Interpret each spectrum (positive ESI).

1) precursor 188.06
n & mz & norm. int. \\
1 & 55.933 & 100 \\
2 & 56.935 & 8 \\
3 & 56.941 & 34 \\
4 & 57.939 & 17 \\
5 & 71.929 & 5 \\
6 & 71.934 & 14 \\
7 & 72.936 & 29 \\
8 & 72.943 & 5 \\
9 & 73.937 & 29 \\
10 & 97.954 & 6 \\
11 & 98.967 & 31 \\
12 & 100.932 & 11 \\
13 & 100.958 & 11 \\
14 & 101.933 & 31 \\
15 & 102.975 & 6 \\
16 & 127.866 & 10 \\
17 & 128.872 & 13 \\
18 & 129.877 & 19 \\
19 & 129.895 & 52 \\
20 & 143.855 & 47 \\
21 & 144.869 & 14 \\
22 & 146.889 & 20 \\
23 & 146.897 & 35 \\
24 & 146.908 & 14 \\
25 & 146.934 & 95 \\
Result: Likely inorganic or metal-containing ion. A better scan would help confirm this. The spectrum may be mixed. RT = 19.9 min

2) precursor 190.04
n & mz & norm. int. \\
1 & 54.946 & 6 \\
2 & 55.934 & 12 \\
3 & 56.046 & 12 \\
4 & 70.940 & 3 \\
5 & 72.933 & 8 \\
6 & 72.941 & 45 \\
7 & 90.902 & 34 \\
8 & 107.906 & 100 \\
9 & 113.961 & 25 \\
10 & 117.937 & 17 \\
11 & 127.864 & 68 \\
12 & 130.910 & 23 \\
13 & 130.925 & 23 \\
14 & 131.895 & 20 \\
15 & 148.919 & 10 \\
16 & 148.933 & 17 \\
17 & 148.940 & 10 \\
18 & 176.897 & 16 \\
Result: Likely inorganic or metal-containing ion. A better scan would help confirm this. RT = 20.0 min

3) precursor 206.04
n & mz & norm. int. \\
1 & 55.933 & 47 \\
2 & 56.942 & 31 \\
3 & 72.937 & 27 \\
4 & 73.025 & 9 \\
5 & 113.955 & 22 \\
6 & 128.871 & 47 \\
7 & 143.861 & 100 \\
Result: Likely inorganic or metal-containing ion. A better scan would help confirm this. RT = 20.0 min

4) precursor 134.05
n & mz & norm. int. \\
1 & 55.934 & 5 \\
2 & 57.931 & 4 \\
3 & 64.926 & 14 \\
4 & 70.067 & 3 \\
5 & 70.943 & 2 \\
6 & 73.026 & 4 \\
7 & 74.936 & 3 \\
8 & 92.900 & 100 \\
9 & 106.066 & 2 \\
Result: Likely inorganic or metal-containing ion. RT = 20.0 min

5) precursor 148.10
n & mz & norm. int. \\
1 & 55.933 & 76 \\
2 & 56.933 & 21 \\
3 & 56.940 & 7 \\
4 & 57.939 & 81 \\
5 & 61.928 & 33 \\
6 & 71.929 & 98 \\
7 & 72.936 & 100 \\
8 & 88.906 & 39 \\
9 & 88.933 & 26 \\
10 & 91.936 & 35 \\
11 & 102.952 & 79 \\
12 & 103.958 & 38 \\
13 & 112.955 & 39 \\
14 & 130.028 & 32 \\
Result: Likely inorganic or metal-containing ion. RT = 20.0 min

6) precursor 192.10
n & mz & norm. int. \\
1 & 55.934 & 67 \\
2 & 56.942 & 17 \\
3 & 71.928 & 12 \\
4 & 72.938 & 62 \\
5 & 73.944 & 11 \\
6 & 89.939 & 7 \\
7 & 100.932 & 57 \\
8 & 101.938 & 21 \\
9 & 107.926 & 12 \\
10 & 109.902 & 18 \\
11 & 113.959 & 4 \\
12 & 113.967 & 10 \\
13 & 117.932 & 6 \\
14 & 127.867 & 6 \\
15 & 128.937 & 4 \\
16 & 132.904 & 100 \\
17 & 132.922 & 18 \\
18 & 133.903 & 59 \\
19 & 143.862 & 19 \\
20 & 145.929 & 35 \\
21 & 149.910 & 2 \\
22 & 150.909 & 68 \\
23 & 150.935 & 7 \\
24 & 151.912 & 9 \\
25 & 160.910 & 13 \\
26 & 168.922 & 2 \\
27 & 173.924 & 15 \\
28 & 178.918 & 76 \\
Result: Likely inorganic or metal-containing ion. RT = 20.0 min

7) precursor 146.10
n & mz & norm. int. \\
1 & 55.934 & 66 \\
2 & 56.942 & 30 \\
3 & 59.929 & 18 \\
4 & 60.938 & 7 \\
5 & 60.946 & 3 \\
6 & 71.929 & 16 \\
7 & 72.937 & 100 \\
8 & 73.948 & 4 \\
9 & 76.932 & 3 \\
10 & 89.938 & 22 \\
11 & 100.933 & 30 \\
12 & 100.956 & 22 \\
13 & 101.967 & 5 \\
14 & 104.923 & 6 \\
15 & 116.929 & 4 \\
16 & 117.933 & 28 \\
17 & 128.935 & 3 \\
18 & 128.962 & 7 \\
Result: Likely inorganic or metal-containing ion. RT = 20.0 min

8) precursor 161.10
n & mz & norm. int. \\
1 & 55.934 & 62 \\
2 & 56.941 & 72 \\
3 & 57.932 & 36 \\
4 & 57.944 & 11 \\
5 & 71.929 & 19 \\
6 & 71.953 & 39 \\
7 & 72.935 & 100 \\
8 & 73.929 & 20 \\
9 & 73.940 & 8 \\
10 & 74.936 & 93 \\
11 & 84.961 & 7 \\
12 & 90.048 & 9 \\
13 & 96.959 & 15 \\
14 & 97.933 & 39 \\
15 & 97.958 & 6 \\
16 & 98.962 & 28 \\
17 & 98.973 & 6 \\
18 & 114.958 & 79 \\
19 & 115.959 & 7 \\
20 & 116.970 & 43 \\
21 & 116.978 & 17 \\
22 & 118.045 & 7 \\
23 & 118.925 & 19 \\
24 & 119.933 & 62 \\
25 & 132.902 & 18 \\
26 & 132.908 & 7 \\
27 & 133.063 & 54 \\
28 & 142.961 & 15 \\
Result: Likely inorganic or metal-containing ion. RT = 20.0 min

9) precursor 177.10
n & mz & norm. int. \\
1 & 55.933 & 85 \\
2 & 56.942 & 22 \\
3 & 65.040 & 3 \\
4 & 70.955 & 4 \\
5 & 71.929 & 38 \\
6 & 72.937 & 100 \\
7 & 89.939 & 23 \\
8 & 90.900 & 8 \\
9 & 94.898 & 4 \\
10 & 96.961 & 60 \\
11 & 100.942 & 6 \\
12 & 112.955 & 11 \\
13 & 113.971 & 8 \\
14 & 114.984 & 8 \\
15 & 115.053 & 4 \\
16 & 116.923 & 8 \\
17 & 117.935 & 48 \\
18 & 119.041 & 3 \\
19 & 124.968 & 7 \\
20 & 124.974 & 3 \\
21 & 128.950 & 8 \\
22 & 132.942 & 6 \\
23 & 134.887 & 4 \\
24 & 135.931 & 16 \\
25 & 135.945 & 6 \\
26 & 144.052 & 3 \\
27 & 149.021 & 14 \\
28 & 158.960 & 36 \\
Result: Likely inorganic or metal-containing ion. RT = 20.0 min

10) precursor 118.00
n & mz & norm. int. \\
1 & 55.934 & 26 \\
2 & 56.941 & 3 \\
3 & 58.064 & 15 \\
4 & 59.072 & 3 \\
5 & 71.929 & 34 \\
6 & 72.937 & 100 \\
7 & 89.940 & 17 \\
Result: Likely inorganic or metal-containing ion. RT = 20.0 min

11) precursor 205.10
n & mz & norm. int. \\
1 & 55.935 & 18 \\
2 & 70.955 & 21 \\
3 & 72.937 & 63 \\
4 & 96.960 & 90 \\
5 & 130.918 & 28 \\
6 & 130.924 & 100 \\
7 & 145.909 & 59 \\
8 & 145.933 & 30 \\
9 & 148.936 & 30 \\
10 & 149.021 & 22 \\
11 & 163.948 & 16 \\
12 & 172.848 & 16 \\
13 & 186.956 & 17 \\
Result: Likely inorganic or metal-containing ion. A better scan would help confirm this. RT = 20.0 min

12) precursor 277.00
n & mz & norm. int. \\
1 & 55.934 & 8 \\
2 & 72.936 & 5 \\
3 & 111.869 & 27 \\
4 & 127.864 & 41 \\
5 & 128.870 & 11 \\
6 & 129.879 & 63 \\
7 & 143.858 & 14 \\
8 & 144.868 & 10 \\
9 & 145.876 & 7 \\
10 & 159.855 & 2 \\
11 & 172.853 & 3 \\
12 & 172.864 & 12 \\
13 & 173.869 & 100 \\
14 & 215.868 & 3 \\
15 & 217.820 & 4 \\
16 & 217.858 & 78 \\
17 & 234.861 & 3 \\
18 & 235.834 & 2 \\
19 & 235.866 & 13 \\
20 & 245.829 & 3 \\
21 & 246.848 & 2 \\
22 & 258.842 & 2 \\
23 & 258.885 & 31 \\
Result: Likely inorganic or metal-containing ion. RT = 20.0 min

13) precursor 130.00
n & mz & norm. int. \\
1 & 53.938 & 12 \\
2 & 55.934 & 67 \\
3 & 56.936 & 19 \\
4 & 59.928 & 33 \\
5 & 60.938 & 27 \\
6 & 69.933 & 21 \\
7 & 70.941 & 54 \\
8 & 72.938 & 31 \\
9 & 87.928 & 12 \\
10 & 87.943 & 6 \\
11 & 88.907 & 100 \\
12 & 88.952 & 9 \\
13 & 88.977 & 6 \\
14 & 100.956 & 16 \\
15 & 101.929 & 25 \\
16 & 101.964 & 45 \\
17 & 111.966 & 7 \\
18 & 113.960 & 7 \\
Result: Likely inorganic or metal-containing ion. RT = 20.0 min

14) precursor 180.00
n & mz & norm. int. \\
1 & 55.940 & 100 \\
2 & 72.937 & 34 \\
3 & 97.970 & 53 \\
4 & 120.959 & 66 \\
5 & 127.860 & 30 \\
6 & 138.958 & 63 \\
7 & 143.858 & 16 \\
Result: Likely inorganic or metal-containing ion. A better scan would help confirm this. RT = 20.0 min

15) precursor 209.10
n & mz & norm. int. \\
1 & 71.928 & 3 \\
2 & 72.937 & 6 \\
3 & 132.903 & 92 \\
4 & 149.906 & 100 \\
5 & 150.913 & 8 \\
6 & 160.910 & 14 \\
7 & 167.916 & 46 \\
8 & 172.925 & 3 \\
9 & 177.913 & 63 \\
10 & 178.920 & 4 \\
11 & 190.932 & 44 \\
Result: Likely inorganic or metal-containing ion. RT = 20.0 min

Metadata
MS platform: ABI Sciex 5600 TripleTOF
Run type: standard
Sample: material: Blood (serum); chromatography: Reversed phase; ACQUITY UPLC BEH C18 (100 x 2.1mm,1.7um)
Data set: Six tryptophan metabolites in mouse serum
